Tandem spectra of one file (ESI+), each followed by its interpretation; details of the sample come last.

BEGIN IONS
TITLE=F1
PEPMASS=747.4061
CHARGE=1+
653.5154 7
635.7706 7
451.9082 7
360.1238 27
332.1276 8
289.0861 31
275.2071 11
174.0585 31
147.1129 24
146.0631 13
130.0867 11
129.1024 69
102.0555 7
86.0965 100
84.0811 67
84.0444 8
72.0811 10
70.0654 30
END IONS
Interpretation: Ion C32H59N8O10S+, likely [M+H]+ of C32H58N8O10S; structure open. tR 2.3 min.
Peak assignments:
m/z 275.2071 C12H27N4O3+
m/z 174.0585 C7H12NO2S+
m/z 147.1129 C6H15N2O2+
m/z 146.0631 C6H12NOS+
m/z 130.0867 C6H12NO2+
m/z 129.1024 C6H13N2O+
m/z 102.0555 C4H8NO2+
m/z 86.0965 C5H12N+
m/z 84.0811 C5H10N+
m/z 84.0444 C4H6NO+
m/z 72.0811 C4H10N+
m/z 70.0654 C4H8N+

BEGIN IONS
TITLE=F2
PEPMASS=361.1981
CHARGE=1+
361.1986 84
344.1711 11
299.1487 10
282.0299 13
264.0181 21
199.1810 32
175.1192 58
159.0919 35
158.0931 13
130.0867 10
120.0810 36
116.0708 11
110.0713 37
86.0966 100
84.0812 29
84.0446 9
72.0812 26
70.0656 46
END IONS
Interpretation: [M+H]+ of C17H24N6O3; a weak lead is tryptophylarginine, NC(N)=NCCCC(NC(=O)C(N)Cc1c[nH]c2ccccc12)C(=O)O or something close to it. tR 1.6 min.
Peak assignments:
m/z 361.1986 precursor
m/z 344.1711 C17H22N5O3+ loss of NH3
m/z 175.1192 C6H15N4O2+
m/z 159.0919 C10H11N2+
m/z 158.0931 C6H12N3O2+
m/z 130.0867 C6H12NO2+
m/z 120.0810 C8H10N+
m/z 116.0708 C5H10NO2+
m/z 110.0713 C5H8N3+
m/z 86.0966 C5H12N+
m/z 84.0812 C5H10N+
m/z 84.0446 C4H6NO+
m/z 72.0812 C4H10N+
m/z 70.0656 C4H8N+
Ranked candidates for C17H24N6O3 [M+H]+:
tryptophylarginine, NC(N)=NCCCC(NC(=O)C(N)Cc1c[nH]c2ccccc12)C(=O)O 0.39
N=C(N)NCCCC(N)C(=O)NC(Cc1c[nH]c2ccccc12)C(=O)O 0.03
not listed 0.58

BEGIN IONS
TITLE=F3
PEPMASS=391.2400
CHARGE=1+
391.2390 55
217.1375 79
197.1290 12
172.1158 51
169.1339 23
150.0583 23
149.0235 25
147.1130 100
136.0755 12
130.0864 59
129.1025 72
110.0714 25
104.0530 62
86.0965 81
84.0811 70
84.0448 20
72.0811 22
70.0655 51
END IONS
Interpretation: Ion C17H35N4O4S+, likely [M+H]+ of C17H34N4O4S; structure open. Likely class: Polypeptides. tR 1.6 min.
Peak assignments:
m/z 391.2390 precursor
m/z 217.1375 C10H21N2OS+
m/z 197.1290 C10H17N2O2+
m/z 172.1158 C9H18NS+
m/z 169.1339 C9H17N2O+
m/z 150.0583 C5H12NO2S+
m/z 149.0235 C8H5O3+
m/z 147.1130 C6H15N2O2+
m/z 136.0755 C8H10NO+
m/z 130.0864 C6H12NO2+
m/z 129.1025 C6H13N2O+
m/z 110.0714 C5H8N3+
m/z 104.0530 C4H10NS+
m/z 86.0965 C5H12N+
m/z 84.0811 C5H10N+
m/z 84.0448 C4H6NO+
m/z 72.0811 C4H10N+
m/z 70.0655 C4H8N+
Ranked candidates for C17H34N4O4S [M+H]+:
Leu-Met-Lys, CSCCC(NC(=O)C(N)CC(C)C)C(=O)NC(CCCCN)C(=O)O 0.15
isoleucylmethionyllysine, CCC(C)C(N)C(=O)NC(CCSC)C(=O)NC(CCCCN)C(=O)O 0.06
not listed 0.79

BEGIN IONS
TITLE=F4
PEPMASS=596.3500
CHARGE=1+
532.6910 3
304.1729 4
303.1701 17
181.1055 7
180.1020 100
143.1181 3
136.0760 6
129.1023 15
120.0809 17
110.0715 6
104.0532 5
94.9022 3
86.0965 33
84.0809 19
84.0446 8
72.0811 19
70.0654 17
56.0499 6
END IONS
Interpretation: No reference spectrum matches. No formula scored well. Small ions: 136.0760 C8H10NO+, 129.1023 C6H13N2O+, 120.0809 C8H10N+, 110.0715 C5H8N3+, 86.0965 C5H12N+, 84.0809 C5H10N+, 84.0446 C4H6NO+, 72.0811 C4H10N+, 70.0654 C4H8N+, 56.0499 C3H6N+. Possible markers: 120.0809 (phenylalanine immonium), 86.0965 (leucine or isoleucine immonium), 84.0809 (lysine or pipecolate immonium). tR 5.3 min.

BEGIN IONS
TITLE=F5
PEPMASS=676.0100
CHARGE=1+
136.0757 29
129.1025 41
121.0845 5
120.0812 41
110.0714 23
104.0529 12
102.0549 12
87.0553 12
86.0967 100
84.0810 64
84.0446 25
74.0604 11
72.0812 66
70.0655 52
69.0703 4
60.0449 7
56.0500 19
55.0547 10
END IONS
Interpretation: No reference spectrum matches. No formula scored well. Small ions: 129.1025 C6H13N2O+, 120.0812 C8H10N+, 110.0714 C5H8N3+, 102.0549 C4H8NO2+, 87.0553 C3H7N2O+, 86.0967 C5H12N+, 84.0810 C5H10N+, 84.0446 C4H6NO+, 74.0604 C3H8NO+, 72.0812 C4H10N+, 70.0655 C4H8N+, 60.0449 C2H6NO+, 56.0500 C3H6N+, 55.0547 C4H7+. Possible markers: 120.0812 (phenylalanine immonium), 110.0714 (histidine immonium), 86.0967 (leucine or isoleucine immonium). tR 4.7 min.

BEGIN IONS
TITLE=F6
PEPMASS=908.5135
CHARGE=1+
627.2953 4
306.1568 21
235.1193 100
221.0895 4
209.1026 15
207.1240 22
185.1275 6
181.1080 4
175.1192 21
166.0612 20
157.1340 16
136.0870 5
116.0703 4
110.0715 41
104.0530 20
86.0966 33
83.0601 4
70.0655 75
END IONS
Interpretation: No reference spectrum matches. No formula scored well. Small ions: 157.1340 C8H17N2O+, 136.0870 C7H10N3+, 110.0715 C5H8N3+, 86.0966 C5H12N+, 70.0655 C4H8N+. Possible markers: 110.0715 (histidine immonium), 86.0966 (leucine or isoleucine immonium), 70.0655 (proline immonium). tR 2.5 min.

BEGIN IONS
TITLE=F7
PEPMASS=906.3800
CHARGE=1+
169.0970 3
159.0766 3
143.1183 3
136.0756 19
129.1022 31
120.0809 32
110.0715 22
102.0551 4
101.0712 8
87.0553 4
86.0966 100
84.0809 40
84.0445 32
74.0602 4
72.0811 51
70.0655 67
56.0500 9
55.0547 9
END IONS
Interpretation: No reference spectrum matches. No formula scored well. Small ions: 120.0809 C8H10N+, 110.0715 C5H8N3+, 101.0712 C4H9N2O+, 86.0966 C5H12N+, 84.0809 C5H10N+, 84.0445 C4H6NO+, 72.0811 C4H10N+, 70.0655 C4H8N+, 56.0500 C3H6N+, 55.0547 C4H7+. Possible markers: 120.0809 (phenylalanine immonium), 110.0715 (histidine immonium), 86.0966 (leucine or isoleucine immonium). tR 4.3 min.

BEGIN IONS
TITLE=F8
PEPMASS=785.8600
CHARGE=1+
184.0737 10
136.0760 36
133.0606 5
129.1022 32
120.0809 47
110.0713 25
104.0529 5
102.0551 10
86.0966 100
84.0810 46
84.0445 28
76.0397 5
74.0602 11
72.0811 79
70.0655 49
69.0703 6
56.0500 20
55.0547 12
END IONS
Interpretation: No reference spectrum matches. No formula scored well. Small ions: 136.0760 C8H10NO+, 120.0809 C8H10N+, 110.0713 C5H8N3+, 102.0551 C4H8NO2+, 86.0966 C5H12N+, 84.0810 C5H10N+, 84.0445 C4H6NO+, 76.0397 C2H6NO2+, 74.0602 C3H8NO+, 72.0811 C4H10N+, 70.0655 C4H8N+, 69.0703 C5H9+, 56.0500 C3H6N+, 55.0547 C4H7+. Possible markers: 136.0760 (tyrosine immonium), 120.0809 (phenylalanine immonium), 110.0713 (histidine immonium). tR 5.4 min.

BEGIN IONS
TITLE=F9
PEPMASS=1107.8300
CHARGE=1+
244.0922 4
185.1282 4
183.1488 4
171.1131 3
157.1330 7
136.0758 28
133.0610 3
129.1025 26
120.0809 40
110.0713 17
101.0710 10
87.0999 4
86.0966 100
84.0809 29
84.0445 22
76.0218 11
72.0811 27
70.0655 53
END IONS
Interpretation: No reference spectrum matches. No formula scored well. Small ions: 136.0758 C8H10NO+, 129.1025 C6H13N2O+, 120.0809 C8H10N+, 110.0713 C5H8N3+, 101.0710 C4H9N2O+, 86.0966 C5H12N+, 84.0809 C5H10N+, 84.0445 C4H6NO+, 72.0811 C4H10N+, 70.0655 C4H8N+. Possible markers: 136.0758 (tyrosine immonium), 120.0809 (phenylalanine immonium), 110.0713 (histidine immonium). tR 5.2 min.

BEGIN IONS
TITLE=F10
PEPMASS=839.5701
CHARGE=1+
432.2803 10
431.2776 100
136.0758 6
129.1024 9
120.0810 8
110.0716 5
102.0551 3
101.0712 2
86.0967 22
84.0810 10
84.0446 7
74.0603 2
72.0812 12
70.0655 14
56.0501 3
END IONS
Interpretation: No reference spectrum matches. No formula scored well. Small ions: 136.0758 C8H10NO+, 129.1024 C6H13N2O+, 120.0810 C8H10N+, 86.0967 C5H12N+, 84.0810 C5H10N+, 84.0446 C4H6NO+, 72.0812 C4H10N+, 70.0655 C4H8N+. Possible markers: 86.0967 (leucine or isoleucine immonium). tR 4.6 min.

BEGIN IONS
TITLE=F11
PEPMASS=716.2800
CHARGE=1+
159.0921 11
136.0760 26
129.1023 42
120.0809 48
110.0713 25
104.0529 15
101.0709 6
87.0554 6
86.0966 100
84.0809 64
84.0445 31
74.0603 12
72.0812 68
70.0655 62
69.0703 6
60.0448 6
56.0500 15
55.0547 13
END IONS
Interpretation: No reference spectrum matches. No formula scored well. Small ions: 159.0921 C10H11N2+, 136.0760 C8H10NO+, 129.1023 C6H13N2O+, 120.0809 C8H10N+, 110.0713 C5H8N3+, 101.0709 C4H9N2O+, 87.0554 C3H7N2O+, 86.0966 C5H12N+, 84.0809 C5H10N+, 84.0445 C4H6NO+, 74.0603 C3H8NO+, 72.0812 C4H10N+, 70.0655 C4H8N+, 69.0703 C5H9+, 60.0448 C2H6NO+, 56.0500 C3H6N+, 55.0547 C4H7+. Possible markers: 136.0760 (tyrosine immonium), 120.0809 (phenylalanine immonium), 110.0713 (histidine immonium). tR 4.9 min.

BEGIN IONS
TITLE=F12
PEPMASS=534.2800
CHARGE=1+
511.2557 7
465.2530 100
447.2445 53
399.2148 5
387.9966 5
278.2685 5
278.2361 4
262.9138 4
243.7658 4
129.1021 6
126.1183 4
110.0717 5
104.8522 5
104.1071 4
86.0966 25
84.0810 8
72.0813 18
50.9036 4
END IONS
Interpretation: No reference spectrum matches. No formula scored well. Small ions: 86.0966 C5H12N+, 84.0810 C5H10N+, 72.0813 C4H10N+. Possible markers: 86.0966 (leucine or isoleucine immonium). tR 4.7 min.

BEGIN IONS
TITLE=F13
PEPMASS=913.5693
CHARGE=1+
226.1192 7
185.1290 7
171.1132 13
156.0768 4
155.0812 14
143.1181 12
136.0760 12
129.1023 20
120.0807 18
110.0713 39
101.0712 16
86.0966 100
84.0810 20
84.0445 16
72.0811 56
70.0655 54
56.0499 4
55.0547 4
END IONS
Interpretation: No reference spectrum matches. No formula scored well. Small ions: 171.1132 C8H15N2O2+, 143.1181 C7H15N2O+, 136.0760 C8H10NO+, 129.1023 C6H13N2O+, 120.0807 C8H10N+, 110.0713 C5H8N3+, 101.0712 C4H9N2O+, 86.0966 C5H12N+, 84.0810 C5H10N+, 84.0445 C4H6NO+, 72.0811 C4H10N+, 70.0655 C4H8N+. Possible markers: 120.0807 (phenylalanine immonium), 110.0713 (histidine immonium), 86.0966 (leucine or isoleucine immonium). tR 3.8 min.

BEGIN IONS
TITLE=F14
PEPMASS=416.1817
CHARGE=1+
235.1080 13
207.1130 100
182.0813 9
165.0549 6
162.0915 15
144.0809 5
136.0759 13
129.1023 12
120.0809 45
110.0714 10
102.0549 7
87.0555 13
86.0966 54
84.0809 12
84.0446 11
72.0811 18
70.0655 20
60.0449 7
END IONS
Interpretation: [M+H]+ of C21H25N3O6; a weak lead is Ser-Phe-Tyr, NC(CO)C(=O)NC(Cc1ccccc1)C(=O)NC(Cc1ccc(O)cc1)C(=O)O or something close to it. tR 2.5 min.
Peak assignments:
m/z 235.1080 C12H15N2O3+
m/z 207.1130 C11H15N2O2+
m/z 182.0813 C9H12NO3+
m/z 165.0549 C9H9O3+
m/z 162.0915 C10H12NO+
m/z 144.0809 C10H10N+
m/z 136.0759 C8H10NO+
m/z 129.1023 C6H13N2O+
m/z 120.0809 C8H10N+
m/z 110.0714 C5H8N3+
m/z 102.0549 C4H8NO2+
m/z 87.0555 C3H7N2O+
m/z 86.0966 C5H12N+
m/z 84.0809 C5H10N+
m/z 84.0446 C4H6NO+
m/z 72.0811 C4H10N+
m/z 70.0655 C4H8N+
m/z 60.0449 C2H6NO+
Ranked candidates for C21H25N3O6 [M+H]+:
Ser-Phe-Tyr, NC(CO)C(=O)NC(Cc1ccccc1)C(=O)NC(Cc1ccc(O)cc1)C(=O)O 0.51
Phe-Ser-Tyr, NC(Cc1ccccc1)C(=O)NC(CO)C(=O)NC(Cc1ccc(O)cc1)C(=O)O 0.08
Ala-Tyr-Tyr, CC(N)C(=O)NC(Cc1ccc(O)cc1)C(=O)NC(Cc1ccc(O)cc1)C(=O)O 0.03
not listed 0.38

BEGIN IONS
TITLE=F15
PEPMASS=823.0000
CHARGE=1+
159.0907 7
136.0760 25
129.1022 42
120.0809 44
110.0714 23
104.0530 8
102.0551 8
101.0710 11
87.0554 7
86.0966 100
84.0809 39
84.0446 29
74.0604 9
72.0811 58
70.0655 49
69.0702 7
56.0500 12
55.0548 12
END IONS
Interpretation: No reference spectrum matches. No formula scored well. Small ions: 136.0760 C8H10NO+, 120.0809 C8H10N+, 110.0714 C5H8N3+, 102.0551 C4H8NO2+, 101.0710 C4H9N2O+, 87.0554 C3H7N2O+, 86.0966 C5H12N+, 84.0809 C5H10N+, 84.0446 C4H6NO+, 74.0604 C3H8NO+, 72.0811 C4H10N+, 70.0655 C4H8N+, 69.0702 C5H9+, 56.0500 C3H6N+, 55.0548 C4H7+. Possible markers: 136.0760 (tyrosine immonium), 120.0809 (phenylalanine immonium), 110.0714 (histidine immonium). tR 4.8 min.

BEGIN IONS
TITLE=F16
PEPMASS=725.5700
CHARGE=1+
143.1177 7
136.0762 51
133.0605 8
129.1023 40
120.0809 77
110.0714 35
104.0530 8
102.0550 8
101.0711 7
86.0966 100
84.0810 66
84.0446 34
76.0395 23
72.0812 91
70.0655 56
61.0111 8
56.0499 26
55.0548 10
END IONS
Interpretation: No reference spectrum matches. No formula scored well. Small ions: 136.0762 C8H10NO+, 129.1023 C6H13N2O+, 120.0809 C8H10N+, 110.0714 C5H8N3+, 102.0550 C4H8NO2+, 101.0711 C4H9N2O+, 86.0966 C5H12N+, 84.0810 C5H10N+, 84.0446 C4H6NO+, 76.0395 C2H6NO2+, 72.0812 C4H10N+, 70.0655 C4H8N+, 56.0499 C3H6N+, 55.0548 C4H7+. Possible markers: 136.0762 (tyrosine immonium), 120.0809 (phenylalanine immonium), 110.0714 (histidine immonium). tR 5.5 min.

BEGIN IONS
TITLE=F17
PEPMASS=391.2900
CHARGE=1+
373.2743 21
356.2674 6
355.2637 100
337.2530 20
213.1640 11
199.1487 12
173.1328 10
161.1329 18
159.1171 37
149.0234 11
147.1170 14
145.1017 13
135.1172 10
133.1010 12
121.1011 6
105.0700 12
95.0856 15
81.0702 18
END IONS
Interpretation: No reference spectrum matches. No formula scored well. Small ions: 173.1328 C13H17+, 161.1329 C12H17+, 159.1171 C12H15+, 147.1170 C11H15+, 145.1017 C11H13+, 135.1172 C10H15+, 133.1010 C10H13+, 121.1011 C9H13+, 105.0700 C8H9+, 95.0856 C7H11+, 81.0702 C6H9+. tR 4.5 min.

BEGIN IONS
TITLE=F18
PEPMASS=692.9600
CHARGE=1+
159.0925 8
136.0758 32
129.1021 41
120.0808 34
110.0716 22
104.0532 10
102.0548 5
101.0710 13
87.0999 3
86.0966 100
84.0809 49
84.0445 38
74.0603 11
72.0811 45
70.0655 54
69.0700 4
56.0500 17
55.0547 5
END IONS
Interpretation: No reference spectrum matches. No formula scored well. Small ions: 159.0925 C10H11N2+, 136.0758 C8H10NO+, 120.0808 C8H10N+, 101.0710 C4H9N2O+, 86.0966 C5H12N+, 84.0809 C5H10N+, 84.0445 C4H6NO+, 74.0603 C3H8NO+, 72.0811 C4H10N+, 70.0655 C4H8N+, 56.0500 C3H6N+, 55.0547 C4H7+. Possible markers: 136.0758 (tyrosine immonium), 120.0808 (phenylalanine immonium), 86.0966 (leucine or isoleucine immonium). tR 4.3 min.

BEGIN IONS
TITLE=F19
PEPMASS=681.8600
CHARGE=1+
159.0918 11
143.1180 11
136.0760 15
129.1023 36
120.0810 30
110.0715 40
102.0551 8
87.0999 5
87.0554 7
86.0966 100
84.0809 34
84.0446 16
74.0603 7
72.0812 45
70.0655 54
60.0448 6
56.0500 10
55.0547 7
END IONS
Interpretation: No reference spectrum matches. No formula scored well. Small ions: 159.0918 C10H11N2+, 143.1180 C7H15N2O+, 136.0760 C8H10NO+, 129.1023 C6H13N2O+, 120.0810 C8H10N+, 110.0715 C5H8N3+, 102.0551 C4H8NO2+, 87.0554 C3H7N2O+, 86.0966 C5H12N+, 84.0809 C5H10N+, 84.0446 C4H6NO+, 74.0603 C3H8NO+, 72.0812 C4H10N+, 70.0655 C4H8N+, 60.0448 C2H6NO+, 56.0500 C3H6N+, 55.0547 C4H7+. Possible markers: 136.0760 (tyrosine immonium), 120.0810 (phenylalanine immonium), 110.0715 (histidine immonium). tR 4.4 min.

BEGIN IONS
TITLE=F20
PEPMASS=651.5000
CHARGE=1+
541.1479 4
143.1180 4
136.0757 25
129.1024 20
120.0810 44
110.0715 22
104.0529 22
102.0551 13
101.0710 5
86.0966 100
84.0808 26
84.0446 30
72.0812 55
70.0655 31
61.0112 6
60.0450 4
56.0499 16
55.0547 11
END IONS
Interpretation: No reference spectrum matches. No formula scored well. Small ions: 129.1024 C6H13N2O+, 120.0810 C8H10N+, 102.0551 C4H8NO2+, 101.0710 C4H9N2O+, 86.0966 C5H12N+, 84.0808 C5H10N+, 84.0446 C4H6NO+, 72.0812 C4H10N+, 70.0655 C4H8N+, 56.0499 C3H6N+, 55.0547 C4H7+. Possible markers: 120.0810 (phenylalanine immonium), 86.0966 (leucine or isoleucine immonium), 84.0808 (lysine or pipecolate immonium). tR 5.4 min.

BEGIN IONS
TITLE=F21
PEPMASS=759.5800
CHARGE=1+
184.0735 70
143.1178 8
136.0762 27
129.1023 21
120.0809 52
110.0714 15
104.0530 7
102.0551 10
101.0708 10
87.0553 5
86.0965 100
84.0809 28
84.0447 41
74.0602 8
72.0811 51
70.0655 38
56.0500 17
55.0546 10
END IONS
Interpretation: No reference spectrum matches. No formula scored well. Small ions: 136.0762 C8H10NO+, 129.1023 C6H13N2O+, 120.0809 C8H10N+, 110.0714 C5H8N3+, 102.0551 C4H8NO2+, 101.0708 C4H9N2O+, 86.0965 C5H12N+, 84.0809 C5H10N+, 84.0447 C4H6NO+, 74.0602 C3H8NO+, 72.0811 C4H10N+, 70.0655 C4H8N+, 56.0500 C3H6N+, 55.0546 C4H7+. Possible markers: 136.0762 (tyrosine immonium), 120.0809 (phenylalanine immonium), 110.0714 (histidine immonium). tR 5.2 min.

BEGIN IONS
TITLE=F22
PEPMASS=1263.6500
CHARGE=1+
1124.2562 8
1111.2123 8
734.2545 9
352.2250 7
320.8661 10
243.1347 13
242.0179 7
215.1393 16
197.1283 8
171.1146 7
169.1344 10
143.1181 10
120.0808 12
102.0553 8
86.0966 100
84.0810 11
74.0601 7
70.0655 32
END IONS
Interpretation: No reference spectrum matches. No formula scored well. Small ions: 169.1344 C9H17N2O+, 143.1181 C7H15N2O+, 120.0808 C8H10N+, 102.0553 C4H8NO2+, 86.0966 C5H12N+, 84.0810 C5H10N+, 74.0601 C3H8NO+, 70.0655 C4H8N+. Possible markers: 86.0966 (leucine or isoleucine immonium), 70.0655 (proline immonium). tR 3.9 min.

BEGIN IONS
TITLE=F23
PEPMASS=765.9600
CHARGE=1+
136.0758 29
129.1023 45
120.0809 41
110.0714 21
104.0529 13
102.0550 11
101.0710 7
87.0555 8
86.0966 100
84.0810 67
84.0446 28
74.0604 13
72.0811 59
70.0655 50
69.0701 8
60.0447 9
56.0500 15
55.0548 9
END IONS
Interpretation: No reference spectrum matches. No formula scored well. Small ions: 136.0758 C8H10NO+, 129.1023 C6H13N2O+, 120.0809 C8H10N+, 110.0714 C5H8N3+, 102.0550 C4H8NO2+, 101.0710 C4H9N2O+, 87.0555 C3H7N2O+, 86.0966 C5H12N+, 84.0810 C5H10N+, 84.0446 C4H6NO+, 74.0604 C3H8NO+, 72.0811 C4H10N+, 70.0655 C4H8N+, 69.0701 C5H9+, 60.0447 C2H6NO+, 56.0500 C3H6N+, 55.0548 C4H7+. Possible markers: 136.0758 (tyrosine immonium), 120.0809 (phenylalanine immonium), 110.0714 (histidine immonium). tR 4.5 min.

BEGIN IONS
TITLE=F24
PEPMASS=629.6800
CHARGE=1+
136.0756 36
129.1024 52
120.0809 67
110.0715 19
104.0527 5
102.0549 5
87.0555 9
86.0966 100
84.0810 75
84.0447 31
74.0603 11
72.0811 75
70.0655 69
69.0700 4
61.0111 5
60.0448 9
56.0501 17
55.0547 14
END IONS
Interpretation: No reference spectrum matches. No formula scored well. Small ions: 129.1024 C6H13N2O+, 120.0809 C8H10N+, 110.0715 C5H8N3+, 87.0555 C3H7N2O+, 86.0966 C5H12N+, 84.0810 C5H10N+, 84.0447 C4H6NO+, 74.0603 C3H8NO+, 72.0811 C4H10N+, 70.0655 C4H8N+, 60.0448 C2H6NO+, 56.0501 C3H6N+, 55.0547 C4H7+. Possible markers: 120.0809 (phenylalanine immonium), 110.0715 (histidine immonium), 86.0966 (leucine or isoleucine immonium). tR 4.5 min.

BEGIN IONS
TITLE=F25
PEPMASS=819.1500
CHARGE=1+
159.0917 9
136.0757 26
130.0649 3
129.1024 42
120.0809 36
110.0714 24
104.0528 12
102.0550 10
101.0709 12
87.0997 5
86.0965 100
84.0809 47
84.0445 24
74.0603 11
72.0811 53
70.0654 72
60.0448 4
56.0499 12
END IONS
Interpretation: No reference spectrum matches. No formula scored well. Small ions: 159.0917 C10H11N2+, 129.1024 C6H13N2O+, 120.0809 C8H10N+, 110.0714 C5H8N3+, 102.0550 C4H8NO2+, 101.0709 C4H9N2O+, 86.0965 C5H12N+, 84.0809 C5H10N+, 84.0445 C4H6NO+, 74.0603 C3H8NO+, 72.0811 C4H10N+, 70.0654 C4H8N+, 56.0499 C3H6N+. Possible markers: 120.0809 (phenylalanine immonium), 110.0714 (histidine immonium), 86.0965 (leucine or isoleucine immonium). tR 4.0 min.

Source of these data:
Source: Mus musculus
Instrument: Q Exactive
Sample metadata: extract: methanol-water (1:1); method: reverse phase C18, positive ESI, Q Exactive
Project: ABX 3D Mouse Plates 1-16
MassIVE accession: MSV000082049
